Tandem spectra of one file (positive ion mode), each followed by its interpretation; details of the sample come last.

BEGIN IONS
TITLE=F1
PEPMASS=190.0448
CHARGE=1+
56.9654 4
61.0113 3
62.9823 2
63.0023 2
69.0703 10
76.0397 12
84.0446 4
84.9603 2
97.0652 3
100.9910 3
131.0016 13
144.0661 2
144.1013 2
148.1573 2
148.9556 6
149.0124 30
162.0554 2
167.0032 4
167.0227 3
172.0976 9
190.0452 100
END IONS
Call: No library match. No confident formula. Retention time: 1.2 min.

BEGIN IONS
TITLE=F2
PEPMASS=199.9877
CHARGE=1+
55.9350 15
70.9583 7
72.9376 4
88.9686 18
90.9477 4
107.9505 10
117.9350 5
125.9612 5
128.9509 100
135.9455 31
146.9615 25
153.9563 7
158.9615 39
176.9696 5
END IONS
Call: Reads as inorganic or metal-containing ion. (p = 0.80). Retention time: 3.9 min.

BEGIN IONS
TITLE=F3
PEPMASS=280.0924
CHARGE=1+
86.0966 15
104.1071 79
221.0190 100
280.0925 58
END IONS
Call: [M+Na]+ of C8H20NO6P, probably Glycero-3-phosphocholine, C[N+](C)(C)CCOP(=O)([O-])OCC(O)CO. (p = 0.83). Retention time: 0.6 min.
Ranked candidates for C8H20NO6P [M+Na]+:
0.83 Glycero-3-phosphocholine, C[N+](C)(C)CCOP(=O)([O-])OCC(O)CO
0.17 something else
Fragment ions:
86.0966 C5H12N+
104.1071 C5H14NO+ choline
221.0190 C5H11NaO6P+ from *CCOP(=O)([O-])OCC(O)CO
280.0925 C8H20NNaO6P+ precursor

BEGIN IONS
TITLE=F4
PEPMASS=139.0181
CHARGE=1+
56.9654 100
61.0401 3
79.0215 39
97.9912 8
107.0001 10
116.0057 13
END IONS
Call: Likely calcium adduct ion: CaC4H7N2O+. (p = 0.92). Retention time: 3.5 min.

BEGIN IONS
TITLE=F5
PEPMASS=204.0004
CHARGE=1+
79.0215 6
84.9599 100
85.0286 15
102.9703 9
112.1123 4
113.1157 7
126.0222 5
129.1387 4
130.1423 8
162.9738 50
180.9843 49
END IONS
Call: Reads as inorganic or metal-containing ion. (p = 0.80). Retention time: 1.3 min.

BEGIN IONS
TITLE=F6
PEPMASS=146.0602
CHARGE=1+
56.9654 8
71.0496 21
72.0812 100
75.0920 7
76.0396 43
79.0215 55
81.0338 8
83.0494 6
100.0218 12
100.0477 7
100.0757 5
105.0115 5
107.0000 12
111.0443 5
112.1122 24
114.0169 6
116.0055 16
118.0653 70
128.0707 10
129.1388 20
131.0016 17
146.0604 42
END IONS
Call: Composition C9H8NO+; not identified further. A better scan would help confirm this. Some main peaks are unassigned, so the spectrum may be mixed. Retention time: 1.6 min.

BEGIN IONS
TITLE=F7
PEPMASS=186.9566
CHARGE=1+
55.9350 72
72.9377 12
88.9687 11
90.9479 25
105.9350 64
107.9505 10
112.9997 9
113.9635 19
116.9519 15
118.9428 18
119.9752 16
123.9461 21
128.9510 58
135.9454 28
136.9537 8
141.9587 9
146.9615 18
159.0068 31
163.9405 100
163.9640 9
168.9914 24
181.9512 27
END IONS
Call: Reads as inorganic or metal-containing ion. (p = 0.80). Retention time: 2.5 min.

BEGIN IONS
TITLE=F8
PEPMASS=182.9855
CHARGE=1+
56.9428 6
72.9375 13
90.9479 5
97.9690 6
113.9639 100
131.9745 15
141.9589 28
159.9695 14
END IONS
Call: Reads as inorganic or metal-containing ion. (p = 0.80). Retention time: 2.2 min.

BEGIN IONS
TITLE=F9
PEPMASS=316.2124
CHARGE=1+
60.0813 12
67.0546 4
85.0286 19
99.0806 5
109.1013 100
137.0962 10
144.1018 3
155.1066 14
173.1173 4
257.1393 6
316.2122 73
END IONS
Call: Tentatively the lipid CAR 9:1;O (C16H29NO5, [M+H]+). (p = 0.68). Retention time: 3.7 min.
Fragment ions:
60.0813 C3H10N+
85.0286 C4H5O2+
99.0806 C6H11O+
109.1013 C8H13+
137.0962 C9H13O+
155.1066 C9H15O2+
257.1393 C13H21O5+ (C3H9N lost)
316.2122 C16H30NO5+ precursor

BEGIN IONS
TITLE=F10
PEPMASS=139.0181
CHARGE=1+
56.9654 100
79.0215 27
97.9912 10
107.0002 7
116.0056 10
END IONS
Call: Likely calcium adduct ion: CaC4H7N2O+. (p = 0.92). Retention time: 4.3 min.

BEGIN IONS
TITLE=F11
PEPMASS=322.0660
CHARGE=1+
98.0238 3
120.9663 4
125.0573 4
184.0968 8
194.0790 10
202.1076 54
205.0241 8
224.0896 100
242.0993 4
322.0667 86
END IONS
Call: [M+Na]+ of C9H18NO8P, probably Phosphopantothenic acid, CC(C)(COP(=O)(O)O)C(O)C(=O)NCCC(=O)O. (p = 0.79). Retention time: 1.2 min.
Ranked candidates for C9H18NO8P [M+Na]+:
0.79 Phosphopantothenic acid, CC(C)(COP(=O)(O)O)C(O)C(=O)NCCC(=O)O
0.03 CC(C)(CO)C(O)C(=O)NCCC(=O)OP(=O)(O)O
0.18 something else
Fragment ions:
194.0790 C8H13NNaO3+
205.0241 C5H11NaO5P+
224.0896 C9H15NNaO4+ (H3PO4 lost)
242.0993 C9H17NNaO5+ (HPO3 lost)
322.0667 C9H18NNaO8P+ precursor

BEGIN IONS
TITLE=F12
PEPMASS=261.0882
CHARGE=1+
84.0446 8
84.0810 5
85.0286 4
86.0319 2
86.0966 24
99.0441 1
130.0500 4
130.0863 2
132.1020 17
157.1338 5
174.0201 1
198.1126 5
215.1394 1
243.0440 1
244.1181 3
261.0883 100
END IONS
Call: Tentatively 4-(2-Hydroxyethyl)-1-piperazineethanesulfonic acid, O=S(=O)(O)CCN1CCN(CCO)CC1 or a related isomer (C8H18N2O4S, [M+Na]+). (p = 0.69). Retention time: 0.7 min.
Ranked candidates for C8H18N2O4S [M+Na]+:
0.36 4-(2-Hydroxyethyl)-1-piperazineethanesulfonic acid, O=S(=O)(O)CCN1CCN(CCO)CC1
0.64 something else
Fragment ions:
84.0446 C4H6NO+
84.0810 C5H10N+
85.0286 C4H5O2+
86.0966 C5H12N+
99.0441 C5H7O2+
130.0500 C5H8NO3+
130.0863 C6H12NO2+
132.1020 C6H14NO2+
157.1338 C8H17N2O+
174.0201 C4H9NNaO3S+ (C4H9NO lost)
261.0883 C8H18N2NaO4S+ precursor

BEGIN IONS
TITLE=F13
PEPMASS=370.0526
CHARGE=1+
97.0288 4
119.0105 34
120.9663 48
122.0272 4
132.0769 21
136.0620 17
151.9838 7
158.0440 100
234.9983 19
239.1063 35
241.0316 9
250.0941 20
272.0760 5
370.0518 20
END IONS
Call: [M+Na]+ of C10H14N5O7P; probably adenosine 5'-monophosphate, Nc1ncnc2c1ncn2C1OC(COP(=O)(O)O)C(O)C1O or a near isomer. (p = 0.73). Retention time: 0.7 min.
Ranked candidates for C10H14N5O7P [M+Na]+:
0.50 adenosine 5'-monophosphate, Nc1ncnc2c1ncn2C1OC(COP(=O)(O)O)C(O)C1O
0.05 Alpha-adenosine monophosphate, Nc1ncnc2ncn(C3OC(COP(=O)(O)O)C(O)C3O)c12
0.03 3'-AMP, Nc1ncnc2c1ncn2C1OC(CO)C(OP(=O)(O)O)C1O
0.42 something else
Fragment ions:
97.0288 C5H5O2+
119.0105 C5H4NaO2+
132.0769 C4H10N3O2+
136.0620 C5H6N5+
272.0760 C10H11N5NaO3+ (H3PO4 lost)
370.0518 C10H14N5NaO7P+ precursor

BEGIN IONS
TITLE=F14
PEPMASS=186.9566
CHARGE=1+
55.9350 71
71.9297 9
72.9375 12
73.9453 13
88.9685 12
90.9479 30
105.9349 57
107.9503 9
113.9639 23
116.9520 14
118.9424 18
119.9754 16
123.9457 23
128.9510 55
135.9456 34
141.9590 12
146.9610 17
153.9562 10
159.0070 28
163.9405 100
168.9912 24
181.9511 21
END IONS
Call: Reads as inorganic or metal-containing ion. (p = 0.80). Retention time: 2.9 min.

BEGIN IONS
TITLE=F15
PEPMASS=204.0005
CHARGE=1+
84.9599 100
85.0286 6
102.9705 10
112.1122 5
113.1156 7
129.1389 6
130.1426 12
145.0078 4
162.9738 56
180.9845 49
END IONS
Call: Reads as inorganic or metal-containing ion. (p = 0.80). Retention time: 2.2 min.

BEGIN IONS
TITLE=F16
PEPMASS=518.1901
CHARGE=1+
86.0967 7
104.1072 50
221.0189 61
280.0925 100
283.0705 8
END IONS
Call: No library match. No confident formula. Retention time: 0.6 min.

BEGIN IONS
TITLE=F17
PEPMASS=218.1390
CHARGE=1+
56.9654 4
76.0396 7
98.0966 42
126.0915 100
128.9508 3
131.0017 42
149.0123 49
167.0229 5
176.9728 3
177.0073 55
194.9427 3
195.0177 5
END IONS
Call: Composition C10H20NO4+; not identified further. Some main peaks are unassigned, so the spectrum may be mixed. Retention time: 2.4 min.

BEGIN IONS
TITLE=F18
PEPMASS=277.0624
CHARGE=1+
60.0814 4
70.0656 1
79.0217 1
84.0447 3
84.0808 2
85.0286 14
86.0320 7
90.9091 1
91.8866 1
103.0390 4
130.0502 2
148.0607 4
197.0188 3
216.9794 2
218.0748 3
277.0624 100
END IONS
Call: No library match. No confident formula. Retention time: 1.0 min.

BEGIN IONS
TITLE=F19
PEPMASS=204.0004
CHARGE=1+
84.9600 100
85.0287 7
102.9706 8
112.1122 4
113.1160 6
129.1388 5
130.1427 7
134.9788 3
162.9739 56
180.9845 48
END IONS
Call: Reads as inorganic or metal-containing ion. (p = 0.80). Retention time: 1.7 min.

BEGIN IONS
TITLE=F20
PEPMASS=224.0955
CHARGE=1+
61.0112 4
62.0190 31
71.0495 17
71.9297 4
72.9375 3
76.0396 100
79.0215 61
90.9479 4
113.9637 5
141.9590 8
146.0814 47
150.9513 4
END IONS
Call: Ion formula probably C8H18NO4S+. (p = 0.89). Retention time: 1.3 min.
Fragment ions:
61.0112 C2H5S+
71.0495 C4H7O+
76.0396 C2H6NO2+
79.0215 C2H7OS+
146.0814 C6H12NO3+ (C2H6OS lost)

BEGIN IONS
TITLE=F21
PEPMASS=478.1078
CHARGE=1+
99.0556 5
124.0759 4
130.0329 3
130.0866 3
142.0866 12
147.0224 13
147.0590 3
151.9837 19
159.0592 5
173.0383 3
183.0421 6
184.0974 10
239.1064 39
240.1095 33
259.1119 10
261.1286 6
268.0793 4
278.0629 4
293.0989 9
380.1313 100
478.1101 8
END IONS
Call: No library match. No confident formula. Mass differences fit H3PO4 to 380.1313. Retention time: 1.1 min.

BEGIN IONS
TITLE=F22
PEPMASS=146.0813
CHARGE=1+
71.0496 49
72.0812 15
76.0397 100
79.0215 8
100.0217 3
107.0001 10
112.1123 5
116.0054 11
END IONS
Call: [M+H]+ of C6H11NO3; best candidate, uncertain: N-Isobutyrylglycine, CC(C)C(=O)NCC(=O)O. Likely class: Carboxylic acids and derivatives. (p = 0.67). Retention time: 1.1 min.
Ranked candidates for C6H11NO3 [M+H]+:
0.67 N-Isobutyrylglycine, CC(C)C(=O)NCC(=O)O
0.33 something else
Fragment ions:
71.0496 C4H7O+ (C2H5NO2 lost)
72.0812 C4H10N+ (C2H2O3 lost)
76.0397 C2H6NO2+ (C4H6O lost)

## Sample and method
Species: Mus musculus
MS platform: Q Exactive
Study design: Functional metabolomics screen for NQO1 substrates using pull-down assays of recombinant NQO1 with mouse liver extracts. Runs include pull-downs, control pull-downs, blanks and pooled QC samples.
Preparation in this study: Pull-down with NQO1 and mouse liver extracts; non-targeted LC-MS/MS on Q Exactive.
Material: liver extract
Study: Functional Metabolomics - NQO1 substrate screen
